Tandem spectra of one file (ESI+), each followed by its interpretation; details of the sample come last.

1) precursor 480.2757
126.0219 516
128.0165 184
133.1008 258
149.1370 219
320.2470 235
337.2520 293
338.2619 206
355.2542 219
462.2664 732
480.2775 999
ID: Ion formula C26H42NO5S+; adduct and structure open. A better scan would help confirm this. Elutes at 241 s.

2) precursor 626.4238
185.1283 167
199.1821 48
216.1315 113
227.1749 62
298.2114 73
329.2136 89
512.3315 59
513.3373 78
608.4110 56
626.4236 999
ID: Precursor loses H2O to 608.4110. Elutes at 246 s.

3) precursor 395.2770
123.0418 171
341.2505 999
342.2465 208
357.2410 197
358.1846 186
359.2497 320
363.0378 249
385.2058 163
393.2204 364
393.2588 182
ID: Ion formula probably C23H39O5+. A better scan would help confirm this. Much of the strong signal is not assigned to this ion. Elutes at 258 s.

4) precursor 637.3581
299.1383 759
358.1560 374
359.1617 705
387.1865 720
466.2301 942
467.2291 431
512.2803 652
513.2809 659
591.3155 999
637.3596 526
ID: Precursor loses C2H6O to 591.3155. Elutes at 259 s.

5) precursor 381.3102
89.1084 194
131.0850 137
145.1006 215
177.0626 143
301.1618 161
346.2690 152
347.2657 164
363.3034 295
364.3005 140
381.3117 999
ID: Fragments with one fitting formula: 145.1006 C11H13+, 131.0850 C10H11+. Elutes at 264 s.

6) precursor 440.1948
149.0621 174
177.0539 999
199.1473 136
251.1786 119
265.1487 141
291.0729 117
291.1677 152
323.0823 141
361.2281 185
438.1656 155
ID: No confident match or formula. Elutes at 267 s.

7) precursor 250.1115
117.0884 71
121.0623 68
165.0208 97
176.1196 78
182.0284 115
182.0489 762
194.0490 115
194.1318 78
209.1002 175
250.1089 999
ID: Precursor loses C4H8 to 194.0490, C5H8 to 182.0489. Elutes at 268 s.

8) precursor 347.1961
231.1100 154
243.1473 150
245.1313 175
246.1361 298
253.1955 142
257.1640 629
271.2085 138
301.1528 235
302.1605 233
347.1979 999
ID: Precursor loses C2H6O to 301.1528. Elutes at 268 s.

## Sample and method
Source: Mus musculus
MS platform: maXis
Health: autism spectrum disorder model
Title: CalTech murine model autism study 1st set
